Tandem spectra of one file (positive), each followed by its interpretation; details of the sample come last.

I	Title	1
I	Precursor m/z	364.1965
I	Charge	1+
213.112;999 <C11H17O4+>
195.102;843 <C11H15O3+>
181.086;506 <C10H13O3+>
199.097;498 <C10H15O4+>
153.091;435 <C9H13O2+>
177.091;399 <C11H13O2+>
149.096;368 <C10H13O+>
111.044;251 <C6H7O2+>
135.081;216 <C9H11O+>
329.158;212 <C16H25O7+ loss of H2O + NH3>
Annotation: Ion C16H30NO8+, likely [M+NH4]+ of C16H26O8; structure open. RT 2.8 min.

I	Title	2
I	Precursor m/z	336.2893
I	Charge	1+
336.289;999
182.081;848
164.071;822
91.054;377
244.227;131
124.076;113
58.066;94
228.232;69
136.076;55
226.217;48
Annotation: Ion formula C21H38NO2+; adduct and structure open. RT 2.8 min.

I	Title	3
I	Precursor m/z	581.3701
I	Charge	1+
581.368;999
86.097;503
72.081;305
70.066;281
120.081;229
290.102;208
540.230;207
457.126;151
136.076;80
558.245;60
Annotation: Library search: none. No confident formula. Low-mass fragments fit 120.081 C8H10N+, 86.097 C5H12N+, 72.081 C4H10N+, 70.066 C4H8N+. RT 2.8 min.

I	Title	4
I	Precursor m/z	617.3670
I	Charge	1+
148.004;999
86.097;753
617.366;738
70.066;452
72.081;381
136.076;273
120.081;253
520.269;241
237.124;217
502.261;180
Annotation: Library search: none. No confident formula. Low-mass fragments fit 120.081 C8H10N+, 86.097 C5H12N+, 72.081 C4H10N+, 70.066 C4H8N+. RT 2.8 min.

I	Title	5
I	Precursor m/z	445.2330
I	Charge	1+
250.144;999 <C14H20NO3+>
267.170;740 <C14H23N2O3+>
72.081;583 <C4H10N+>
137.060;440 <C8H9O2+>
445.233;215 <C24H33N2O6+ (precursor)>
251.147;157
179.070;151 <C10H11O3+>
268.173;103
249.160;52 <C14H21N2O2+>
86.097;41 <C5H12N+>
Annotation: [M+H]+ of C24H32N2O6; best candidate, uncertain: JBIR-94, COc1cc(CCC(=O)NCCCCNC(=O)CCc2ccc(O)c(OC)c2)ccc1O. RT 2.9 min.
Chance of each structure for C24H32N2O6 [M+H]+: JBIR-94, COc1cc(CCC(=O)NCCCCNC(=O)CCc2ccc(O)c(OC)c2)ccc1O: 0.70; none of these: 0.30

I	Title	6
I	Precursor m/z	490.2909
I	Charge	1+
250.144;999 <C14H20NO3+>
267.170;784 <C14H23N2O3+>
445.233;613 <C24H33N2O6+ loss of C2H7N>
72.081;482 <C4H10N+>
137.060;320 <C8H9O2+>
446.237;190
251.147;155
268.173;124
179.070;118 <C10H11O3+>
249.160;59 <C14H21N2O2+>
Annotation: Ion formula probably C26H40N3O6+. RT 2.9 min.

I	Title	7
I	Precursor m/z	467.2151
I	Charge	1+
467.215;999 <C24H32N2NaO6+ (precursor)>
70.065;129 <C4H8N+>
126.022;72
203.118;54 <C12H15N2O+>
86.096;52 <C5H12N+>
120.081;51 <C8H10N+>
211.144;48
230.113;41 <C12H17NNaO2+>
251.122;37
323.237;22
Annotation: [M+Na]+ of C24H32N2O6; best candidate, uncertain: JBIR-94, COc1cc(CCC(=O)NCCCCNC(=O)CCc2ccc(O)c(OC)c2)ccc1O. This ion alone may not settle the call. RT 2.9 min.

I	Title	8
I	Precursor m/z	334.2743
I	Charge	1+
334.273;999 <C21H36NO2+ (precursor)>
91.054;364 <C7H7+>
242.211;200 <C14H28NO2+ loss of C7H8>
226.217;97 <C14H28NO+>
58.066;91 <C3H8N+>
243.214;35
299.200;32
107.086;24 <C8H11+>
125.096;17 <C8H13O+>
81.070;17 <C6H9+>
Annotation: Ion C21H36NO2+, likely [M]+ of C21H36NO2; structure open. RT 2.9 min.
Chance of each structure for C21H36NO2 [M]+: C[N+](C)(CCCCCCCCCCCC(=O)O)Cc1ccccc1 (in silico): 0.22; none of these: 0.78

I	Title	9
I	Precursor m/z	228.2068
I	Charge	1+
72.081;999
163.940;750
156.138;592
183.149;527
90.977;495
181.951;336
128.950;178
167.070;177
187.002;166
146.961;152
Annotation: Ion formula probably C12H26N3O+. RT 2.9 min.

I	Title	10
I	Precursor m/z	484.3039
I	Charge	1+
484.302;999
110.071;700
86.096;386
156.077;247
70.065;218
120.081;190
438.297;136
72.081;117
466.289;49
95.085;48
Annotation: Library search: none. Ranked ion formulas (unconfirmed): C24H42N3O7+, score 0.15. Neutral losses: CH2O2 to 438.297. Low-mass fragments fit 120.081 C8H10N+, 95.085 C7H11+, 86.096 C5H12N+, 72.081 C4H10N+, 70.065 C4H8N+. RT 2.9 min.

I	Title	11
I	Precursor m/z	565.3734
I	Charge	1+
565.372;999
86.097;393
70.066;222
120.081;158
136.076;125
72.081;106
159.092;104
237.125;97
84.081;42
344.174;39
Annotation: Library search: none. No confident formula. Low-mass fragments fit 120.081 C8H10N+, 86.097 C5H12N+, 84.081 C5H10N+, 72.081 C4H10N+, 70.066 C4H8N+. RT 3.0 min.

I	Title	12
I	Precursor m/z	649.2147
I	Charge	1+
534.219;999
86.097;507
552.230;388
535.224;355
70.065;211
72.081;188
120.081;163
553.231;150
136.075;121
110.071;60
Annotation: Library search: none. No confident formula. Low-mass fragments fit 120.081 C8H10N+, 86.097 C5H12N+, 72.081 C4H10N+, 70.065 C4H8N+. RT 3.0 min.

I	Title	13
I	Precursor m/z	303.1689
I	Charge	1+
180.102;999 <C10H14NO2+>
124.076;226 <C7H10NO+>
181.105;121
303.169;36 <C17H23N2O3+ (precursor)>
138.091;34
125.079;21
96.081;17
120.081;15
Annotation: Ion formula probably C17H23N2O3+. Possibly formed in the source. RT 3.0 min.

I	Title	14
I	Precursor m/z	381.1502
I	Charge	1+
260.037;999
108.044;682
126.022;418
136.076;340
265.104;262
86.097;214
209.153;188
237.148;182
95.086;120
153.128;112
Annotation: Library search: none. No confident formula. Low-mass fragments fit 95.086 C7H11+, 86.097 C5H12N+. RT 3.0 min.

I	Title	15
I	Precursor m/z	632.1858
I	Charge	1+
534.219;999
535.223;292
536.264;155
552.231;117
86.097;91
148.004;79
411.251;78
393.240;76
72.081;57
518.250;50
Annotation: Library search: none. No confident formula. Neutral losses: SO3 to 552.231. Low-mass fragments fit 86.097 C5H12N+, 72.081 C4H10N+. RT 3.0 min.

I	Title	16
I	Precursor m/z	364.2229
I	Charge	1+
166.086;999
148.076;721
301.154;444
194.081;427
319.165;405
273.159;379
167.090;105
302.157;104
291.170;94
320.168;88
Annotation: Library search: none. Ranked ion formulas (unconfirmed): C19H30N3O4+, score 0.37. Neutral losses: C2H7N to 319.165, C3H9NO2 to 273.159. RT 3.0 min.

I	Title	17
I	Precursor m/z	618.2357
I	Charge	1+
148.004;999
395.256;266
520.270;199 <C26H43NNaO6S+ loss of H2O4S>
502.259;173
484.249;158
396.259;80
521.274;63
503.262;58
538.279;54 <C26H45NNaO7S+ loss of SO3>
485.252;52
Annotation: [M+Na]+ of C26H45NO10S2; a weak lead is 3-Sulfocholyltaurine, CC(CCC(=O)NCCS(=O)(=O)O)C1CCC2C3C(O)CC4CC(OS(=O)(=O)O)CCC4(C)C3CC(O)C12C or something close to it. RT 3.0 min.
Chance of each structure for C26H45NO10S2 [M+Na]+: 3-Sulfocholyltaurine, CC(CCC(=O)NCCS(=O)(=O)O)C1CCC2C3C(O)CC4CC(OS(=O)(=O)O)CCC4(C)C3CC(O)C12C: 0.12; CC(CCC(=O)NCCS(=O)(=O)O)C1CCC2C3C(OS(=O)(=O)O)CC4CC(O)CCC4(C)C3CC(O)C12C: 0.09; CC(CCC(=O)NCCS(=O)(=O)O)C1CCC2C3C(OS(=O)(=O)O)C(O)C4CC(O)CCC4(C)C3CCC12C: 0.07; none of these: 0.72

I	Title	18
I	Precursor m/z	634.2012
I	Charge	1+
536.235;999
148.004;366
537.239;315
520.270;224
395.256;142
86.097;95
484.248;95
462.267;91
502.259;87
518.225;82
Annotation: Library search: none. No confident formula. Low-mass fragments fit 86.097 C5H12N+. RT 3.0 min.

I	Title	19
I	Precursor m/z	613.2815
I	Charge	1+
462.267;999 <C22H40NO9+>
337.252;426
126.022;354 <C2H8NO3S+>
480.277;322 <C22H42NO10+>
463.270;315
319.242;197
498.288;183
227.143;135 <C16H19O+>
208.064;130 <C7H14NO4S+>
209.132;128
Annotation: [M+NH4]+ of C26H45NO10S2; a weak lead is 3-Sulfocholyltaurine, CC(CCC(=O)NCCS(=O)(=O)O)C1CCC2C3C(O)CC4CC(OS(=O)(=O)O)CCC4(C)C3CC(O)C12C or something close to it. Class: Steroids and steroid derivatives. RT 3.0 min.
Chance of each structure for C26H45NO10S2 [M+NH4]+: 3-Sulfocholyltaurine, CC(CCC(=O)NCCS(=O)(=O)O)C1CCC2C3C(O)CC4CC(OS(=O)(=O)O)CCC4(C)C3CC(O)C12C: 0.28; CC(CCC(=O)NCCS(=O)(=O)O)C1CCC2C3C(OS(=O)(=O)O)CC4CC(O)CCC4(C)C3CC(O)C12C: 0.14; CC(CCC(=O)NCCS(=O)(=O)O)C1CCC2C3C(O)CC4CC(O)CCC4(C)C3CC(OS(=O)(=O)O)C12C (in silico): 0.03; none of these: 0.55

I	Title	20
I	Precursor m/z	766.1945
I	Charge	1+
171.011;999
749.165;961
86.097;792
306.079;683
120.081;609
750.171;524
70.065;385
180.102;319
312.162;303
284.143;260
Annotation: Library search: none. No confident formula. Neutral losses: NH3 to 749.165. Low-mass fragments fit 120.081 C8H10N+, 86.097 C5H12N+, 70.065 C4H8N+. RT 3.0 min.

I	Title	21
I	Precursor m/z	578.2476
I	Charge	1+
462.267;999 <C22H40NO9+>
126.022;869 <C2H8NO3S+>
337.252;655 <C24H33O+>
463.269;315
319.241;301 <C24H31+>
209.132;299 <C16H17+>
227.143;221 <C16H19O+>
338.256;195
213.164;192 <C16H21+>
208.064;190 <C7H14NO4S+>
Annotation: [M+H-H2O]+ of C26H45NO10S2; a weak lead is 3-Sulfocholyltaurine, CC(CCC(=O)NCCS(=O)(=O)O)C1CCC2C3C(O)CC4CC(OS(=O)(=O)O)CCC4(C)C3CC(O)C12C or something close to it. RT 3.1 min.
Chance of each structure: 3-Sulfocholyltaurine, CC(CCC(=O)NCCS(=O)(=O)O)C1CCC2C3C(O)CC4CC(OS(=O)(=O)O)CCC4(C)C3CC(O)C12C as [M+H-H2O]+: 0.20; CC(CCC(=O)NCCS(=O)(=O)O)C1CCC2C3C(OS(=O)(=O)O)CC4CC(O)CCC4(C)C3CC(O)C12C as [M+H-H2O]+: 0.07; CC(CCC(=O)NCCS(=O)(=O)O)C1CCC2C3C(O)C=C4CC(OS(=O)(=O)O)CCC4(C)C3CCC12C as [M+H]+: 0.06; none of these: 0.67

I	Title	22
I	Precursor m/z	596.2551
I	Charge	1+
463.270;999 <C23H43O7S+>
126.022;817 <C2H8NO3S+>
338.255;636 <C16H36NO6+>
337.252;418 <C24H33O+>
464.268;383 <C22H42NO7S+>
462.267;342 <C22H40NO9+>
320.245;291
209.132;230 <C16H17+>
227.143;213 <C16H19O+>
208.064;203 <C7H14NO4S+>
Annotation: [M+H]+ of C26H45NO10S2; a weak lead is 3-Sulfocholyltaurine, CC(CCC(=O)NCCS(=O)(=O)O)C1CCC2C3C(O)CC4CC(OS(=O)(=O)O)CCC4(C)C3CC(O)C12C or something close to it. RT 3.1 min.
Chance of each structure for C26H45NO10S2 [M+H]+: 3-Sulfocholyltaurine, CC(CCC(=O)NCCS(=O)(=O)O)C1CCC2C3C(O)CC4CC(OS(=O)(=O)O)CCC4(C)C3CC(O)C12C: 0.40; CC(CCC(=O)NCCS(=O)(=O)O)C1CCC2C3C(OS(=O)(=O)O)CC4CC(O)CCC4(C)C3CC(O)C12C: 0.13; CC(CCC(=O)NCCS(=O)(=O)O)C1CCC2C3C(OS(=O)(=O)O)C(O)C4CC(O)CCC4(C)C3CCC12C: 0.06; none of these: 0.41

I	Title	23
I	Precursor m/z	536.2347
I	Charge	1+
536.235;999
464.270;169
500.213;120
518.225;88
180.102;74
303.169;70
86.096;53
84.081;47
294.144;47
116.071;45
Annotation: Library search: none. No confident formula. Neutral losses: H2O to 518.225, 2 H2O to 500.213. Low-mass fragments fit 116.071 C5H10NO2+, 86.096 C5H12N+, 84.081 C5H10N+. RT 3.1 min.

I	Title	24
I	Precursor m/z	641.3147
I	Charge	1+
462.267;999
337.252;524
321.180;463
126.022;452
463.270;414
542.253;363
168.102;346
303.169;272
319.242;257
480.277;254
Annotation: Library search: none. No confident formula. RT 3.1 min.

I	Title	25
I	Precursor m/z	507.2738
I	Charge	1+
507.274;999 <C23H43N2O8S+ (precursor)>
126.022;677 <C2H8NO3S+>
382.259;626 <C21H36NO5+>
85.029;545 <C4H5O2+>
221.154;431 <C14H21O2+>
60.081;324 <C3H10N+>
144.102;285 <C7H14NO2+>
119.086;263 <C9H11+>
203.144;236 <C14H19O+>
175.148;235 <C13H19+>
Annotation: Ion C23H43N2O8S+, likely [M+H]+ of C23H42N2O8S; structure open. RT 3.1 min.
Chance of each structure for C23H42N2O8S [M+H]+: C[N+](C)(C)CC(CC(=O)[O-])OC(=O)CCCCCCCC=CCCCC(=O)NCCS(=O)(=O)O (in silico): 0.11; none of these: 0.89

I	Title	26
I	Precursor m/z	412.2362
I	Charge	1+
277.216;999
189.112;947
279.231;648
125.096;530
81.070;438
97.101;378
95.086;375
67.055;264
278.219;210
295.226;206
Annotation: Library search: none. No confident formula. Low-mass fragments fit 97.101 C7H13+, 95.086 C7H11+, 81.070 C6H9+, 67.055 C5H7+. RT 3.1 min.

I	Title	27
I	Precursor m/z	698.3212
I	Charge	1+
450.169;999
86.097;261 <C5H12N+>
451.174;226
301.154;211
283.144;207
698.323;191 <C35H48N5O8S+ (precursor)>
180.102;153 <C10H14NO2+>
325.154;143
284.151;124
70.065;124 <C4H8N+>
Annotation: Ion C35H48N5O8S+, likely [M+H]+ of C35H47N5O8S; structure open. This scan alone may not settle the call. RT 3.2 min.

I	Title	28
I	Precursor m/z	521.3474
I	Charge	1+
148.004;999
457.331;191 <C29H45O4+ loss of CH2O2 + H2O>
199.148;190 <C15H19+>
145.101;161 <C11H13+>
187.148;153 <C14H19+>
159.117;149 <C12H15+>
217.159;141 <C15H21O+>
119.085;135 <C9H11+>
484.252;131
185.133;126 <C14H17+>
Annotation: Ion formula C30H49O7+; adduct and structure open. RT 3.2 min.

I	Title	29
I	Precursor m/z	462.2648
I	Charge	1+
126.022;999 <C2H8NO3S+>
337.252;681 <C24H33O+>
462.266;674 <C26H40NO4S+ (precursor)>
319.242;407 <C24H31+>
209.133;373 <C16H17+>
227.144;329 <C16H19O+>
159.117;266 <C12H15+>
208.064;250 <C7H14NO4S+>
199.148;210 <C15H19+>
338.256;181
Annotation: Ion formula probably C26H40NO4S+. Possibly formed in the source. RT 3.2 min.

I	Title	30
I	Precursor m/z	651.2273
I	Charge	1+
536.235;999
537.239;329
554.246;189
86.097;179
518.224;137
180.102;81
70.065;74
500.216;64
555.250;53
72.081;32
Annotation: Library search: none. No confident formula. Low-mass fragments fit 86.097 C5H12N+, 70.065 C4H8N+. RT 3.2 min.

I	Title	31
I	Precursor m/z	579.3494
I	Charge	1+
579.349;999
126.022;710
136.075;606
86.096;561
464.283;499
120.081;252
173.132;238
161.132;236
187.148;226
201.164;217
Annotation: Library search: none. No confident formula. Low-mass fragments fit 173.132 C13H17+, 161.132 C12H17+, 120.081 C8H10N+, 86.096 C5H12N+. RT 3.2 min.

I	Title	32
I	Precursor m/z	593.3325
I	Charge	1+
344.172;999 <C19H24N2O4+•>
343.165;420 <C19H23N2O4+>
593.333;197 <C33H45N4O6+ (precursor)>
345.176;191
468.249;112 <C26H34N3O5+>
469.255;76
285.159;59 <C17H21N2O2+>
271.144;30
470.261;19
180.102;18
Annotation: Ion C33H45N4O6+, likely [M+H]+ of C33H44N4O6; structure open. RT 3.2 min.
Chance of each structure for C33H44N4O6 [M+H]+: CCC1=C(C)C(Cc2[nH]c(C=C3N=C(CC4NC(=O)C(C)C4CC)C(C)=C3CCC(=O)O)c(CCC(=O)O)c2C)NC1=O (in silico): 0.16; none of these: 0.84

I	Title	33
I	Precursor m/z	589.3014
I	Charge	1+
343.165;999 <C19H23N2O4+>
344.169;204
589.302;136 <C33H41N4O6+ (precursor)>
164.071;27
466.233;25
467.240;19
464.218;17
465.224;15
180.102;12
Annotation: [M+H]+ of C33H40N4O6; best candidate, uncertain: C=CC1=C(C)C(CC2=NC(=Cc3[nH]c(CC4NC(=O)C(C)=C4CC)c(C)c3CCC(=O)O)C(CCC(=O)O)=C2C)NC1=O. Class: Tetrapyrroles and derivatives. RT 3.2 min.
Chance of each structure for C33H40N4O6 [M+H]+: C=CC1=C(C)C(CC2=NC(=Cc3[nH]c(CC4NC(=O)C(C)=C4CC)c(C)c3CCC(=O)O)C(CCC(=O)O)=C2C)NC1=O: 0.55; none of these: 0.45

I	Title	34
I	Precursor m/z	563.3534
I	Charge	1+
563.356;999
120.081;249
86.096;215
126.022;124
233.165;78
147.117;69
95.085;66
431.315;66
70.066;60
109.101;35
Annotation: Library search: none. No confident formula. Low-mass fragments fit 147.117 C11H15+, 120.081 C8H10N+, 109.101 C8H13+, 95.085 C7H11+, 86.096 C5H12N+, 70.066 C4H8N+. RT 3.2 min.

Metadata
Species: Mus musculus
MS platform: Q Exactive
Preparation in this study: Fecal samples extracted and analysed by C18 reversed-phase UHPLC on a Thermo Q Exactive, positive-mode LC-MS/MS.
Study design: Fecal metabolomics of mice subjected to sleep disruption compared with undisturbed controls. Mice on regular chow or high-fat diet were sampled before sleep disruption and 2 and 4 days after it began.
This injection: material: feces; strain: C57BL/6N; method: C18 RP UHPLC, Q Exactive, positive mode; medium: high-fat diet; treatment: sleep disruption; latitude and longitude as deposited: 42.06 N, 87.67 W; time: before sleep disruption
Study: ONR MouseStudy
Keywords: Sleep Disruption
Accession: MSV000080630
